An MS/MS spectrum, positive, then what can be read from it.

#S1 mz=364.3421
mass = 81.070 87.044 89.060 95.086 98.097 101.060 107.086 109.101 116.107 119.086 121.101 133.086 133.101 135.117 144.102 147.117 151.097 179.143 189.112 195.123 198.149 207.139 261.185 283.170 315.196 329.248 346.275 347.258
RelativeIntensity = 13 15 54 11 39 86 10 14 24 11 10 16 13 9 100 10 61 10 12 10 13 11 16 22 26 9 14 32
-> Best ion formula, uncertain: C20H46NO4+. A better scan would help confirm this. Confidence 0.70. It comes off at 10.5 min.
Assigned peaks: 179.143 C12H19O+; 151.097 C6H15O4+; 147.117 C11H15+; 135.117 C10H15+; 133.101 C10H13+; 121.101 C9H13+; 119.086 C9H11+; 109.101 C8H13+; 107.086 C8H11+; 101.060 C5H9O2+; 95.086 C7H11+; 87.044 C4H7O2+; 81.070 C6H9+

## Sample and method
Source given for the study: Ocean Environmental Samples
Mass spectrometer: Q Exactive
Method: Q Exactive
Dataset: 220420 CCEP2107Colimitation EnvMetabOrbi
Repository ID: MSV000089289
